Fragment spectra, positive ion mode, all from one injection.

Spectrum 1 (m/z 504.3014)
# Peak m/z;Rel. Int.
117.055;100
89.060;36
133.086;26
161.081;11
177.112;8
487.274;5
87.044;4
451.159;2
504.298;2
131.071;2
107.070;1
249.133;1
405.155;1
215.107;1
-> [M+NH4]+ of C21H42O12, probably COC(=O)COCCOCCOCCOCCOCCOCCOCCOCCOCCO. Likely class: Carboxylic acids and derivatives. Confidence 0.79. Elutes at 4.8 min.
Annotated peaks: m/z 89.060 C4H9O2+; m/z 117.055 C5H9O3+; m/z 133.086 C6H13O3+; m/z 161.081 C7H13O4+; m/z 177.112 C8H17O4+; m/z 487.274 C21H43O12+ (loss of NH3); m/z 504.298 C21H46NO12+ precursor
Possible structures for C21H42O12 [M+NH4]+ (probability): COC(=O)COCCOCCOCCOCCOCCOCCOCCOCCOCCO 79%; something else 21%

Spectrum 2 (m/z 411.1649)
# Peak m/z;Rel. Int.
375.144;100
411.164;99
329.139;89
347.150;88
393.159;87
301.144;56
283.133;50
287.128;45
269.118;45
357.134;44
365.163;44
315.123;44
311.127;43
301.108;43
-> [M+H]+ of C20H26O9; a weak lead is Bruceine D, CC1=CC(=O)C(O)C2(C)C1CC1OC(=O)C(O)C3(O)C4(C)OCC13C2C(O)C4O or something close to it. Confidence 0.68. Elutes at 4.7 min.
Annotated peaks: m/z 269.118 C17H17O3+ (loss of C3H10O6); m/z 283.133 C18H19O3+ (loss of C2H8O6); m/z 287.128 C17H19O4+ (loss of C3H8O5); m/z 301.108 C17H17O5+ (loss of C3H10O4); m/z 301.144 C18H21O4+ (loss of C2H6O5); m/z 311.127 C19H19O4+ (loss of CH8O5); m/z 315.123 C18H19O5+ (loss of C2H8O4); m/z 329.139 C19H21O5+ (loss of CH6O4); m/z 347.150 C19H23O6+ (loss of CH2O2 + H2O); m/z 357.134 C20H21O6+ (loss of 3 H2O); m/z 375.144 C20H23O7+ (loss of 2 H2O); m/z 411.164 C20H27O9+ precursor

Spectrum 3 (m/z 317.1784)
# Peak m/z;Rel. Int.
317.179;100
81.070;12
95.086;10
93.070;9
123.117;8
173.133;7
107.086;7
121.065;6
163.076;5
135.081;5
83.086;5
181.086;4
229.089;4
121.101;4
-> Tentative formulas, best first: C16H29O4S+, score 0.68. The first would be C16H28O4S as [M+H]+. Under C16H29O4S+: fragment formulas: 229.089 C11H17O3S+, 181.086 C10H13O3+, 173.133 C13H17+, 163.076 C10H11O2+, 135.081 C9H11O+, 123.117 C9H15+, 121.101 C9H13+, 121.065 C8H9O+, 107.086 C8H11+, 95.086 C7H11+, 93.070 C7H9+, 83.086 C6H11+, 81.070 C6H9+. Elutes at 5.0 min.

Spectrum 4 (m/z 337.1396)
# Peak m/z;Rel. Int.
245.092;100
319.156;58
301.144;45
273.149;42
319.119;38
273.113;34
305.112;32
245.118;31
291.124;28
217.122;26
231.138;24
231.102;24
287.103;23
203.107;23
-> Probably not a sample metabolite as such: calcium adduct ion, CaC10H25N4O6+. Confidence 0.56. Elutes at 5.0 min.

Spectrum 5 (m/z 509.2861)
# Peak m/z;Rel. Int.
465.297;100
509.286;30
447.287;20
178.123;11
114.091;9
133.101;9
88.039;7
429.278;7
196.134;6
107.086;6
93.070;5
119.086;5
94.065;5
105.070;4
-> Tentative composition C26H41N2O8+. Confidence 0.65. Elutes at 5.2 min.
Annotated peaks: m/z 88.039 C3H6NO2+; m/z 93.070 C7H9+; m/z 94.065 C6H8N+; m/z 105.070 C8H9+; m/z 107.086 C8H11+; m/z 114.091 C6H12NO+; m/z 119.086 C9H11+; m/z 133.101 C10H13+; m/z 178.123 C11H16NO+; m/z 196.134 C11H18NO2+; m/z 447.287 C25H39N2O5+ (loss of CH2O3); m/z 465.297 C25H41N2O6+ (loss of CO2); m/z 509.286 C26H41N2O8+ precursor

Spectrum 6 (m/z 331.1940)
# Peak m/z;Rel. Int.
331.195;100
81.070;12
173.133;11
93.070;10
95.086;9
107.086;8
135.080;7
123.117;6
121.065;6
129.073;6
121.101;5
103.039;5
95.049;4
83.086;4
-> Tentative formulas, best first: C17H31O4S+, score 0.70. The first would be C17H30O4S as [M+H]+. Under C17H31O4S+: peaks explained: 173.133 C13H17+, 135.080 C9H11O+, 129.073 C7H13S+, 123.117 C9H15+, 121.101 C9H13+, 121.065 C8H9O+, 107.086 C8H11+, 103.039 C4H7O3+, 95.086 C7H11+, 95.049 C6H7O+, 93.070 C7H9+, 83.086 C6H11+, 81.070 C6H9+. Elutes at 5.0 min.

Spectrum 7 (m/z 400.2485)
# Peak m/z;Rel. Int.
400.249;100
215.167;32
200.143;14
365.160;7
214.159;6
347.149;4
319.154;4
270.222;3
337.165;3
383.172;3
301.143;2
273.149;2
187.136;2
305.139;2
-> Tentative composition C24H34NO4+. Confidence 0.90. Elutes at 5.8 min.
Annotated peaks: m/z 200.143 C14H18N+; m/z 214.159 C15H20N+ (loss of C9H14O4); m/z 215.167 C15H21N+•; m/z 270.222 C19H28N+ (loss of C5H6O4); m/z 273.149 C17H21O3+ (loss of C7H13NO); m/z 301.143 C18H21O4+ (loss of C6H13N); m/z 400.249 C24H34NO4+ precursor

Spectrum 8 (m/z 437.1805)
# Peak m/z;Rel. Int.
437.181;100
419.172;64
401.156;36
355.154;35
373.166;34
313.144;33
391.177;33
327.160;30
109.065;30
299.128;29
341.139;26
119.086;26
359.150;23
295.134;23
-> C22H29O9+; most likely C22H28O9 as [M+H]+. No structure assigned. Confidence 0.86. Elutes at 5.7 min.
Annotated peaks: m/z 109.065 C7H9O+; m/z 119.086 C9H11+; m/z 295.134 C19H19O3+ (loss of C3H10O6); m/z 299.128 C18H19O4+ (loss of C4H10O5); m/z 313.144 C19H21O4+ (loss of C3H8O5); m/z 327.160 C20H23O4+ (loss of C2H6O5); m/z 341.139 C20H21O5+ (loss of C2H8O4); m/z 355.154 C21H23O5+ (loss of CH6O4); m/z 359.150 C20H23O6+ (loss of C2H6O3); m/z 437.181 C22H29O9+ precursor

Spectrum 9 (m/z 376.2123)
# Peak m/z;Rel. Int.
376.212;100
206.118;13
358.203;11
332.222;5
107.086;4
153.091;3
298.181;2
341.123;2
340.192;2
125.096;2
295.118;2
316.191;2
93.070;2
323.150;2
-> C21H30NO5+; most likely C21H29NO5 as [M+H]+. No structure assigned. Confidence 0.75. Elutes at 5.0 min.
Annotated peaks: m/z 93.070 C7H9+; m/z 107.086 C8H11+; m/z 125.096 C8H13O+; m/z 153.091 C9H13O2+; m/z 206.118 C12H16NO2+ (loss of C9H14O3); m/z 298.181 C19H24NO2+ (loss of C2H6O3); m/z 316.191 C19H26NO3+ (loss of C2H4O2); m/z 332.222 C20H30NO3+ (loss of CO2); m/z 340.192 C21H26NO3+ (loss of 2 H2O); m/z 376.212 C21H30NO5+ precursor

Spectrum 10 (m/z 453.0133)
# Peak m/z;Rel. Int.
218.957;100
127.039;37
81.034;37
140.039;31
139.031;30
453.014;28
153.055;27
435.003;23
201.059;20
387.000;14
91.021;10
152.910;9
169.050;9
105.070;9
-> Precursor loses H2O to 435.003. By mass alone: 169.050 C8H9O4+, 153.055 C8H9O3+, 127.039 C6H7O3+, 105.070 C8H9+, 81.034 C5H5O+. Elutes at 5.5 min.

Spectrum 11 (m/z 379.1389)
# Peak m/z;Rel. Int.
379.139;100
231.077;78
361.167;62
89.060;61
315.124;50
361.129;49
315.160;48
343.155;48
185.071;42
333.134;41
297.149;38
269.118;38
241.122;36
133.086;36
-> Tentative composition C19H23O8+. Confidence 0.55. Elutes at 5.0 min.
Annotated peaks: m/z 89.060 C4H9O2+; m/z 133.086 C6H13O3+; m/z 241.122 C16H17O2+ (loss of C3H6O6); m/z 269.118 C17H17O3+ (loss of C2H6O5); m/z 315.124 C18H19O5+ (loss of CH2O2 + H2O); m/z 333.134 C18H21O6+ (loss of CH2O2); m/z 361.129 C19H21O7+ (loss of H2O); m/z 379.139 C19H23O8+ precursor

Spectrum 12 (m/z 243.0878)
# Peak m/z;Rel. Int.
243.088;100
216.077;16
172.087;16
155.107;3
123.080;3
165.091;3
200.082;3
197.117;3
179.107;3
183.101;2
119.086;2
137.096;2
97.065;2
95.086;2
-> Likely lumichrome, Cc1cc2nc3[nH]c(=O)[nH]c(=O)c3nc2cc1C or a close isomer (C12H10N4O2, [M+H]+). Confidence 0.88. Elutes at 5.3 min.
Annotated peaks: m/z 119.086 C9H11+ (loss of C3N4O2); m/z 172.087 C10H10N3+ (loss of C2HNO2); m/z 200.082 C11H10N3O+ (loss of HNCO); m/z 216.077 C11H10N3O2+ (loss of HCN); m/z 243.088 C12H11N4O2+ precursor

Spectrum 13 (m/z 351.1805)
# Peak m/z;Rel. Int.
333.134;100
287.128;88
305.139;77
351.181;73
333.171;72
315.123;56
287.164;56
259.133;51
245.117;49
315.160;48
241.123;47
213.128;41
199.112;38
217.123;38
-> C19H27O6+; most likely C19H26O6 as [M+H]+. No structure assigned. Confidence 0.89. Elutes at 5.5 min.
Annotated peaks: m/z 199.112 C14H15O+ (loss of C5H12O5); m/z 213.128 C15H17O+ (loss of C4H10O5); m/z 217.123 C14H17O2+ (loss of C5H10O4); m/z 241.123 C16H17O2+ (loss of C3H10O4); m/z 245.117 C15H17O3+ (loss of C4H10O3); m/z 259.133 C16H19O3+ (loss of C3H8O3); m/z 287.128 C17H19O4+ (loss of C2H8O2); m/z 287.164 C18H23O3+ (loss of CH2O2 + H2O); m/z 305.139 C17H21O5+ (loss of C2H6O); m/z 315.160 C19H23O4+ (loss of 2 H2O); m/z 333.171 C19H25O5+ (loss of H2O); m/z 351.181 C19H27O6+ precursor

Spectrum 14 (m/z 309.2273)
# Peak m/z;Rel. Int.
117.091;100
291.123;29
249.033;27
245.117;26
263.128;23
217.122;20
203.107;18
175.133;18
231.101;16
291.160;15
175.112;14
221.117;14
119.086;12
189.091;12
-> C15H33O6+; most likely C15H32O6 as [M+H]+. No structure assigned. Much of the strong signal is not assigned to this ion. Elutes at 5.4 min.

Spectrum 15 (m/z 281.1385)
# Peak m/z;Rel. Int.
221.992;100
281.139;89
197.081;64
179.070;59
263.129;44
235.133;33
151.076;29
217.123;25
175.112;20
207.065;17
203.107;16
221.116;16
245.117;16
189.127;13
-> C15H21O5+; most likely C15H20O5 as [M+H]+. No structure assigned. Confidence 0.87. Elutes at 5.6 min.
Annotated peaks: m/z 151.076 C9H11O2+ (loss of C6H10O3); m/z 175.112 C12H15O+ (loss of C3H6O4); m/z 179.070 C10H11O3+ (loss of C5H10O2); m/z 189.127 C13H17O+ (loss of C2H4O4); m/z 197.081 C10H13O4+ (loss of C5H8O); m/z 203.107 C13H15O2+ (loss of C2H6O3); m/z 207.065 C11H11O4+ (loss of C4H10O); m/z 217.123 C14H17O2+ (loss of CH2O2 + H2O); m/z 235.133 C14H19O3+ (loss of CH2O2); m/z 245.117 C15H17O3+ (loss of 2 H2O); m/z 281.139 C15H21O5+ precursor

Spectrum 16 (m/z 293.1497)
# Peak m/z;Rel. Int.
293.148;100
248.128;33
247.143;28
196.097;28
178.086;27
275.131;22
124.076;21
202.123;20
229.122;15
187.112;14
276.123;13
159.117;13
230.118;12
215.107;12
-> The ion is C15H21N2O4+. A better scan would help confirm this. Confidence 0.97. Elutes at 4.7 min.
Annotated peaks: m/z 124.076 C7H10NO+ (loss of C8H11NO3); m/z 159.117 C12H15+ (loss of C3H6N2O4); m/z 178.086 C10H12NO2+ (loss of C5H9NO2); m/z 187.112 C13H15O+ (loss of C2H6N2O3); m/z 196.097 C10H14NO3+ (loss of C5H7NO); m/z 202.123 C13H16NO+ (loss of C2H5NO3); m/z 215.107 C14H15O2+ (loss of CH6N2O2); m/z 230.118 C14H16NO2+ (loss of CH5NO2); m/z 248.128 C14H18NO3+ (loss of CH3NO); m/z 276.123 C15H18NO4+ (loss of NH3); m/z 293.148 C15H21N2O4+ precursor

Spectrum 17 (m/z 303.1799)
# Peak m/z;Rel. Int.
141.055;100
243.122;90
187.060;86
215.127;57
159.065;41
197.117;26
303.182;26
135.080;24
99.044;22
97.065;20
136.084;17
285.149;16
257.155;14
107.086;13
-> Tentative composition C15H27O6+. Confidence 0.54. Elutes at 6.1 min.
Annotated peaks: m/z 97.065 C6H9O+; m/z 99.044 C5H7O2+; m/z 107.086 C8H11+ (loss of C7H16O6); m/z 135.080 C9H11O+ (loss of C6H16O5); m/z 141.055 C7H9O3+ (loss of C8H18O3); m/z 159.065 C7H11O4+ (loss of C8H16O2); m/z 187.060 C8H11O5+ (loss of C7H16O); m/z 197.117 C11H17O3+ (loss of C4H10O3); m/z 215.127 C11H19O4+ (loss of C4H8O2); m/z 303.182 C15H27O6+ precursor

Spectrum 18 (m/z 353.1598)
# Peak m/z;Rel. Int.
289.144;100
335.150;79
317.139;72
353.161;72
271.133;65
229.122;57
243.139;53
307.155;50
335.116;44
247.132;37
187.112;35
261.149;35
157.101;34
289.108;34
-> C18H25O7+; most likely C18H24O7 as [M+H]+. No structure assigned. Confidence 0.83. Elutes at 5.3 min.
Annotated peaks: m/z 157.101 C12H13+ (loss of C6H12O7); m/z 187.112 C13H15O+ (loss of C5H10O6); m/z 229.122 C15H17O2+ (loss of C3H8O5); m/z 243.139 C16H19O2+ (loss of C2H6O5); m/z 247.132 C15H19O3+ (loss of C3H6O4); m/z 261.149 C16H21O3+ (loss of C2H4O4); m/z 271.133 C17H19O3+ (loss of CH6O4); m/z 289.144 C17H21O4+ (loss of CH2O2 + H2O); m/z 307.155 C17H23O5+ (loss of CH2O2); m/z 317.139 C18H21O5+ (loss of 2 H2O); m/z 353.161 C18H25O7+ precursor

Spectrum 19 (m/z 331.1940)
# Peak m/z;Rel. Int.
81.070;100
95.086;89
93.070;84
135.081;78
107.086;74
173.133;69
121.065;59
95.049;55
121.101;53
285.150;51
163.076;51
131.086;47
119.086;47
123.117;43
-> Tentative formulas, best first: C17H31O4S+, score 0.68. The first would be C17H30O4S as [M+H]+. Under C17H31O4S+: fragment formulas: 173.133 C13H17+, 163.076 C10H11O2+, 135.081 C9H11O+, 131.086 C10H11+, 123.117 C9H15+, 121.101 C9H13+, 121.065 C8H9O+, 119.086 C9H11+, 107.086 C8H11+, 95.086 C7H11+, 95.049 C6H7O+, 93.070 C7H9+, 81.070 C6H9+. Elutes at 5.5 min.

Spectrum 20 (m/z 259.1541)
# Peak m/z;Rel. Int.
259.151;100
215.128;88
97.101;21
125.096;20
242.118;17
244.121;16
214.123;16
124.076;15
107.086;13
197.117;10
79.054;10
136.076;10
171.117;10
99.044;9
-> Precursor loses C6H10O5 to 97.101. By mass alone: 136.076 C8H10NO+, 125.096 C8H13O+, 124.076 C7H10NO+, 107.086 C8H11+, 99.044 C5H7O2+, 97.101 C7H13+, 79.054 C6H7+. Tentative formulas, best first: C13H23O5+, score 0.25. Elutes at 5.8 min.

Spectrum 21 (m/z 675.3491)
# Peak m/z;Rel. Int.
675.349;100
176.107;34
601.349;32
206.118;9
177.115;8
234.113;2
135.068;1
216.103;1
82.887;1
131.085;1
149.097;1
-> Precursor loses C2H2O3 to 601.349. Tentative formulas, best first: C35H51N2O11+, score 0.34. Elutes at 5.8 min.

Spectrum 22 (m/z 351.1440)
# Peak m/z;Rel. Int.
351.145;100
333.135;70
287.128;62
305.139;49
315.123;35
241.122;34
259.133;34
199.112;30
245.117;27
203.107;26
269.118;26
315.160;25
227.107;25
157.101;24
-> C18H23O7+; most likely C18H22O7 as [M+H]+. No structure assigned. Confidence 0.89. Elutes at 4.8 min.
Annotated peaks: m/z 157.101 C12H13+ (loss of C6H10O7); m/z 199.112 C14H15O+ (loss of C4H8O6); m/z 203.107 C13H15O2+ (loss of C5H8O5); m/z 227.107 C15H15O2+ (loss of C3H8O5); m/z 241.122 C16H17O2+ (loss of C2H6O5); m/z 245.117 C15H17O3+ (loss of C3H6O4); m/z 259.133 C16H19O3+ (loss of C2H4O4); m/z 269.118 C17H17O3+ (loss of CH6O4); m/z 287.128 C17H19O4+ (loss of CH2O2 + H2O); m/z 305.139 C17H21O5+ (loss of CH2O2); m/z 315.123 C18H19O5+ (loss of 2 H2O); m/z 351.145 C18H23O7+ precursor

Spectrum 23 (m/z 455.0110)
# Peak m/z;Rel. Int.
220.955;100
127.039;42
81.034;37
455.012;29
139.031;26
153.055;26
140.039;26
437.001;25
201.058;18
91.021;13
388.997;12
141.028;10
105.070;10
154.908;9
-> Precursor loses H2O to 437.001. By mass alone: 153.055 C8H9O3+, 127.039 C6H7O3+, 105.070 C8H9+, 81.034 C5H5O+. Elutes at 5.5 min.

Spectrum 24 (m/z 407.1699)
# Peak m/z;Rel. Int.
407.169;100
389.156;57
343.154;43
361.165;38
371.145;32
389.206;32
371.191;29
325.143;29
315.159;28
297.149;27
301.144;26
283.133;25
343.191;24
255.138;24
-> C21H27O8+; most likely C21H26O8 as [M+H]+. No structure assigned. Confidence 0.83. Elutes at 5.9 min.
Annotated peaks: m/z 255.138 C17H19O2+ (loss of C4H8O6); m/z 283.133 C18H19O3+ (loss of C3H8O5); m/z 297.149 C19H21O3+ (loss of C2H6O5); m/z 301.144 C18H21O4+ (loss of C3H6O4); m/z 315.159 C19H23O4+ (loss of C2H4O4); m/z 325.143 C20H21O4+ (loss of CH6O4); m/z 343.154 C20H23O5+ (loss of CH2O2 + H2O); m/z 361.165 C20H25O6+ (loss of CH2O2); m/z 407.169 C21H27O8+ precursor

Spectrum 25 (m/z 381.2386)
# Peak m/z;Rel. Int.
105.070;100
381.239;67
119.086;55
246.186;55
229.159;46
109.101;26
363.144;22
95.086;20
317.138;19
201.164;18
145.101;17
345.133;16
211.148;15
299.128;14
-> By mass alone: 145.101 C11H13+, 119.086 C9H11+, 109.101 C8H13+, 105.070 C8H9+, 95.086 C7H11+. Tentative formulas, best first: C20H33N2O5+, score 0.39. Elutes at 5.4 min.

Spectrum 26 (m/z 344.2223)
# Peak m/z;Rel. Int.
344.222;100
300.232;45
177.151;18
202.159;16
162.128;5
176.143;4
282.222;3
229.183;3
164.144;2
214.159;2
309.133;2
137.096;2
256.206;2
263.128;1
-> C21H30NO3+; most likely C21H29NO3 as [M+H]+. No structure assigned. Likely class: Pyridines and derivatives. Confidence 0.71. Elutes at 5.2 min.
Annotated peaks: m/z 137.096 C9H13O+; m/z 162.128 C11H16N+ (loss of C10H14O3); m/z 164.144 C11H18N+ (loss of C10H12O3); m/z 176.143 C12H18N+ (loss of C9H12O3); m/z 177.151 C12H19N+•; m/z 202.159 C14H20N+ (loss of C7H10O3); m/z 214.159 C15H20N+ (loss of C6H10O3); m/z 256.206 C18H26N+ (loss of C3H4O3); m/z 282.222 C20H28N+ (loss of CH2O3); m/z 300.232 C20H30NO+ (loss of CO2); m/z 344.222 C21H30NO3+ precursor
Possible structures for C21H29NO3 [M+H]+ (probability): CCc1cc(CCC2(C3CCCC3)CC(=O)CC(=O)O2)cc(CC)n1 30%; something else 70%

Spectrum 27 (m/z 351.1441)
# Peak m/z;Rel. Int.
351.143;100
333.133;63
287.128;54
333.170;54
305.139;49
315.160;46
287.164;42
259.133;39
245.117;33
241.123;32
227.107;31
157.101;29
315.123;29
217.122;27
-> C18H23O7+; most likely C18H22O7 as [M+H]+. No structure assigned. Confidence 0.87. Elutes at 5.6 min.
Annotated peaks: m/z 157.101 C12H13+ (loss of C6H10O7); m/z 217.122 C14H17O2+ (loss of C4H6O5); m/z 227.107 C15H15O2+ (loss of C3H8O5); m/z 241.123 C16H17O2+ (loss of C2H6O5); m/z 245.117 C15H17O3+ (loss of C3H6O4); m/z 259.133 C16H19O3+ (loss of C2H4O4); m/z 287.128 C17H19O4+ (loss of CH2O2 + H2O); m/z 305.139 C17H21O5+ (loss of CH2O2); m/z 315.123 C18H19O5+ (loss of 2 H2O); m/z 333.133 C18H21O6+ (loss of H2O); m/z 351.143 C18H23O7+ precursor

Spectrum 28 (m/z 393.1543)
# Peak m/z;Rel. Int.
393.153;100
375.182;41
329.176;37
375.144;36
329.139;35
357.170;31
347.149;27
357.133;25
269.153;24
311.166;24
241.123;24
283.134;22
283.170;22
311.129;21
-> C20H25O8+; most likely C20H24O8 as [M+H]+. No structure assigned. Confidence 0.88. Elutes at 6.0 min.
Annotated peaks: m/z 241.123 C16H17O2+ (loss of C4H8O6); m/z 269.153 C18H21O2+ (loss of C2H4O6); m/z 283.134 C18H19O3+ (loss of C2H6O5); m/z 311.129 C19H19O4+ (loss of CH6O4); m/z 329.139 C19H21O5+ (loss of CH2O2 + H2O); m/z 347.149 C19H23O6+ (loss of CH2O2); m/z 357.133 C20H21O6+ (loss of 2 H2O); m/z 375.144 C20H23O7+ (loss of H2O); m/z 393.153 C20H25O8+ precursor

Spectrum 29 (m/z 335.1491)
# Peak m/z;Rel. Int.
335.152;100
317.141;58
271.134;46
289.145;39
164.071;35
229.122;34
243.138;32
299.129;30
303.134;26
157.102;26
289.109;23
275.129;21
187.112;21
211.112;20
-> Precursor loses 2 H2O to 299.129, CH2O2 to 289.145, C2H4O2 to 275.129, CH2O2 + H2O to 271.134. By mass alone: 157.102 C12H13+. Elutes at 4.9 min.

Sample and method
Source given for the study: environmental samples
MS platform: Q Exactive
Study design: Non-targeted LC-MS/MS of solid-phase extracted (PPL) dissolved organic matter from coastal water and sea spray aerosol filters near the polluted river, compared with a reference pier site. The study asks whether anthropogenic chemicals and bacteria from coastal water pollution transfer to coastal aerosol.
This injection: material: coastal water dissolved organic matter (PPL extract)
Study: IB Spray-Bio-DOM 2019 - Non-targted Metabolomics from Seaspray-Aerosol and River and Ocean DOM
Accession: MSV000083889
